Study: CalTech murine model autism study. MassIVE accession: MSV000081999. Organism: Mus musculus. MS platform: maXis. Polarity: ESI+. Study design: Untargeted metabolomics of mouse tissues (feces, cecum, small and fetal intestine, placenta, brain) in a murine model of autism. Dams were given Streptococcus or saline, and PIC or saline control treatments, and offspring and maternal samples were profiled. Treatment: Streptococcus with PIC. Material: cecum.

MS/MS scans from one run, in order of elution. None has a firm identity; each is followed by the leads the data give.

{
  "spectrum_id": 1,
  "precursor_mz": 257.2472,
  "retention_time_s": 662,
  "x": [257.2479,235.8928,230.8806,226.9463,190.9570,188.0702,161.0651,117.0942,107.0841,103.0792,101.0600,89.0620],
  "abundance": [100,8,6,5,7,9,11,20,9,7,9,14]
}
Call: Ion formula C16H33O2+; adduct and structure open. This scan alone may not settle the call.

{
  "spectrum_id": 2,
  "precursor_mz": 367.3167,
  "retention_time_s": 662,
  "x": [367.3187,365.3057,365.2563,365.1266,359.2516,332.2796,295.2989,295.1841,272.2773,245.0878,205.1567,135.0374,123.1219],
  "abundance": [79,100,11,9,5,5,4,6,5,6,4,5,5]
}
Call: Best ion formula, uncertain: C21H44NaO3+. This ion alone may not settle the call.

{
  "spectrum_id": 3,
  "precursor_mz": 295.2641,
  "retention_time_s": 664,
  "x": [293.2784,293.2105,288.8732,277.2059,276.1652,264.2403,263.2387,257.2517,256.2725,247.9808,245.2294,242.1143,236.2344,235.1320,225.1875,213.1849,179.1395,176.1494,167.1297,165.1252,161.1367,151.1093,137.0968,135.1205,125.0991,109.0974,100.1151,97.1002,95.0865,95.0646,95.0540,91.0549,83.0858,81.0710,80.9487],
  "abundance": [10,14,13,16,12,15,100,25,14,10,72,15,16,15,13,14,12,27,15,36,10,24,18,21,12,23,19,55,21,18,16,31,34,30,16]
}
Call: Best ion formula, uncertain: C19H35O2+. Much of the strong signal is not assigned to this ion.

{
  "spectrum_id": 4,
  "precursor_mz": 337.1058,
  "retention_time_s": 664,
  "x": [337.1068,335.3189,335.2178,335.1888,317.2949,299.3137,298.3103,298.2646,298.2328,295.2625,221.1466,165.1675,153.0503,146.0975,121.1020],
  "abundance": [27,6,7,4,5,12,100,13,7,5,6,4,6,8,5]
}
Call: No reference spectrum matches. Formula: undetermined. By mass alone: 146.0975 C10H12N+, 121.1020 C9H13+.

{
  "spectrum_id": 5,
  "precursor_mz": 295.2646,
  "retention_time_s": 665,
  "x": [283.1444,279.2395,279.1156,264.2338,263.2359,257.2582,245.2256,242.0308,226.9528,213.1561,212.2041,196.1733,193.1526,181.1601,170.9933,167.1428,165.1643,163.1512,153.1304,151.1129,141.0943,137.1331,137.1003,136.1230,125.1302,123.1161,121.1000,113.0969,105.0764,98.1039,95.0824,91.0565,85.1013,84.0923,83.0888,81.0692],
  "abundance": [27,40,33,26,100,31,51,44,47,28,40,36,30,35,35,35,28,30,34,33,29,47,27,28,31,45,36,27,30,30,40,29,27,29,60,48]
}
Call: Best ion formula, uncertain: C19H35O2+. Much of the strong signal is not assigned to this ion.

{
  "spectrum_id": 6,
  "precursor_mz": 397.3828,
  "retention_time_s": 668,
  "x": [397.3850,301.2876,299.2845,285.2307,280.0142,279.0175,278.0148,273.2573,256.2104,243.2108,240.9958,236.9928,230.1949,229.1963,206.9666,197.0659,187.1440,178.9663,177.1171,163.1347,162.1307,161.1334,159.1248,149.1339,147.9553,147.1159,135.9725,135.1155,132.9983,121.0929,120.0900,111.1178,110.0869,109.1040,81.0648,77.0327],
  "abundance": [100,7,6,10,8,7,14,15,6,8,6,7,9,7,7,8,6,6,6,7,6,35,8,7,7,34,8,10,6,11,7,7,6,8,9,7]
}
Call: Best ion formula, uncertain: C29H49+.

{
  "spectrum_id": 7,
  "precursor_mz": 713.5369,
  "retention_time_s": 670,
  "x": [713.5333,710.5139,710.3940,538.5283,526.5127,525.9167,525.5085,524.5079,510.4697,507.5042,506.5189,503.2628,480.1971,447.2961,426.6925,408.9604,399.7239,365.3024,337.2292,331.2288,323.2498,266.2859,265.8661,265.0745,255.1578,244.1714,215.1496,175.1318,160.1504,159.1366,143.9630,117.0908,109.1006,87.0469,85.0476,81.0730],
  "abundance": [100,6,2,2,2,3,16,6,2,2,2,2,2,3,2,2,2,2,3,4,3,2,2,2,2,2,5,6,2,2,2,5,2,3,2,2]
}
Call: Best ion formula, uncertain: C42H74NaO7+. This ion alone may not settle the call.

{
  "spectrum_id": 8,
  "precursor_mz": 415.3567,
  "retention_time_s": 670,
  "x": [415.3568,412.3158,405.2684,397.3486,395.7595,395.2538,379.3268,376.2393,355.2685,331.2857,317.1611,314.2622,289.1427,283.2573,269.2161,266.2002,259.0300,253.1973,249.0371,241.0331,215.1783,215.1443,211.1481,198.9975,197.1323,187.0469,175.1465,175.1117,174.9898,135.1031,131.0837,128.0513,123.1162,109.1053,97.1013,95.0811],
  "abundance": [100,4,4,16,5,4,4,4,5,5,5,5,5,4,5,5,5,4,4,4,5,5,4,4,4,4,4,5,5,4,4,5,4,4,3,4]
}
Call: Main product ions: 397.3486 C28H45O+, 215.1783 C16H23+, 215.1443 C15H19O+, 175.1117 C12H15O+. Best ion formula, uncertain: C28H47O2+.

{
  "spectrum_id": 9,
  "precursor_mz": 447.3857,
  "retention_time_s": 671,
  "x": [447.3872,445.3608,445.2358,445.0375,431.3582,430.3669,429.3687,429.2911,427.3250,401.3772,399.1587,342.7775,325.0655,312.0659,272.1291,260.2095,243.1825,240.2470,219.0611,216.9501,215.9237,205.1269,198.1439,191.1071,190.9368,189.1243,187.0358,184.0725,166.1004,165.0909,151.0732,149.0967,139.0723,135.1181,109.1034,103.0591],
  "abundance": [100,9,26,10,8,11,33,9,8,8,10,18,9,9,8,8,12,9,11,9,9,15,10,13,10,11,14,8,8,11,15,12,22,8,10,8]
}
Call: Ion formula C29H51O3+; adduct and structure open. This scan alone may not settle the call.

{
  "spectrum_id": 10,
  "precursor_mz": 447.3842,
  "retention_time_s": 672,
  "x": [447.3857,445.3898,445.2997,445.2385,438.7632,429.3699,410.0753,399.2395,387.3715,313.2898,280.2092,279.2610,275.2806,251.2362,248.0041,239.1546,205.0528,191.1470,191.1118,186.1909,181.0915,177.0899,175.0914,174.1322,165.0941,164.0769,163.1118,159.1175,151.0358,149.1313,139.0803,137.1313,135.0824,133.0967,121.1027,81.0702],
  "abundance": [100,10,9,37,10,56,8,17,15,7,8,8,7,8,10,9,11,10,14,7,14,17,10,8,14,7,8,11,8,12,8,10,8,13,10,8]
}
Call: Best ion formula, uncertain: C29H51O3+.

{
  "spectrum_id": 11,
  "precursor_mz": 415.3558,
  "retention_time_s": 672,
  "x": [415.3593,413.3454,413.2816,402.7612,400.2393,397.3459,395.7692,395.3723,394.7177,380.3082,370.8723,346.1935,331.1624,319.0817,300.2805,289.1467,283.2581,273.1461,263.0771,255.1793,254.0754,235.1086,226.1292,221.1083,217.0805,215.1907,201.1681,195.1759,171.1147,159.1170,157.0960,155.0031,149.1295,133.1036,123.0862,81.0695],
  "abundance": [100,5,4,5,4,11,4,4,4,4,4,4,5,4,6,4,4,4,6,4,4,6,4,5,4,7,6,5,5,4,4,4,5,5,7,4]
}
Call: Main product ions: 397.3459 C28H45O+, 195.1759 C13H23O+, 159.1170 C12H15+, 81.0695 C6H9+. Best ion formula, uncertain: C28H47O2+.

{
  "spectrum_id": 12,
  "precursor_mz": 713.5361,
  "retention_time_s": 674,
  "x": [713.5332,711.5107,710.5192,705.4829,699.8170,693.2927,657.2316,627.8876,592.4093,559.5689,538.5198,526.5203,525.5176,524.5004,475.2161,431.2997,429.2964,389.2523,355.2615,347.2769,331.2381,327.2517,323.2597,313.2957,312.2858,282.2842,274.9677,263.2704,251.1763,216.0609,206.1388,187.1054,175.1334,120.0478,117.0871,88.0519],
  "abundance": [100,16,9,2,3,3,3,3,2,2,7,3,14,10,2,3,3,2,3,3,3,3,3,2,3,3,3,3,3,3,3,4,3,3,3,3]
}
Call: Best ion formula, uncertain: C42H74NaO7+. This ion alone may not settle the call.

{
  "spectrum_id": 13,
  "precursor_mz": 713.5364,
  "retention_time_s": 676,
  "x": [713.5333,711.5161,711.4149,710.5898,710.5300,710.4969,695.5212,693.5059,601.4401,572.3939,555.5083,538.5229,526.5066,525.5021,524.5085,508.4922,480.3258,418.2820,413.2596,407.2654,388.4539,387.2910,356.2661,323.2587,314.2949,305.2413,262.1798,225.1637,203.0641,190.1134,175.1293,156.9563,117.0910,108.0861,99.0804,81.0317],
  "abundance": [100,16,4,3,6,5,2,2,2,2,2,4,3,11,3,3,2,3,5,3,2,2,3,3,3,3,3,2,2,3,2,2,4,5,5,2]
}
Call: Best ion formula, uncertain: C42H74NaO7+. This ion alone may not settle the call.

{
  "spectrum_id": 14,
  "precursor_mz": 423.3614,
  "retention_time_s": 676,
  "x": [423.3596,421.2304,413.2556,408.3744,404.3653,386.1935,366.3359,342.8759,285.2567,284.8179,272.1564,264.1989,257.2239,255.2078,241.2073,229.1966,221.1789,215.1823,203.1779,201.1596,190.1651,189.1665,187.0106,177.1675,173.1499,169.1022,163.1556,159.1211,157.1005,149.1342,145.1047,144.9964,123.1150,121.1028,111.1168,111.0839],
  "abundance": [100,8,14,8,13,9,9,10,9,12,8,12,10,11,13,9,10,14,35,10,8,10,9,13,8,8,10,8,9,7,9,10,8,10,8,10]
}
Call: Best ion formula, uncertain: C30H47O+. Much of the strong signal is not assigned to this ion.

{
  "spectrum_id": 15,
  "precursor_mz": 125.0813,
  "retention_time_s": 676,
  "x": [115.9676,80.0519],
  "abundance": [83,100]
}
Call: Best ion formula, uncertain: C5H9N4+. This scan alone may not settle the call.

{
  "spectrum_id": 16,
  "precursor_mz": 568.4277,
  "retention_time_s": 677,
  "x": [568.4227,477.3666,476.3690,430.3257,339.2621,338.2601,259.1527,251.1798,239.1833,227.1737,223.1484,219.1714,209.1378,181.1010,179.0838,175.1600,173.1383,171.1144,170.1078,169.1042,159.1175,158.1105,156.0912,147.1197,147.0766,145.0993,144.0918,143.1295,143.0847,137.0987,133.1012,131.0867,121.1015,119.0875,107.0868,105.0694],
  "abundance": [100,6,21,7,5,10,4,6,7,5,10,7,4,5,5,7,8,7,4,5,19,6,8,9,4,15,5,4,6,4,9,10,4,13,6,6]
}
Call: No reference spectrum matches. Formula: undetermined. Losses from the precursor: C3H9NO2 to 477.3666. By mass alone: 159.1175 C12H15+, 133.1012 C10H13+, 131.0867 C10H11+, 121.1015 C9H13+, 107.0868 C8H11+.
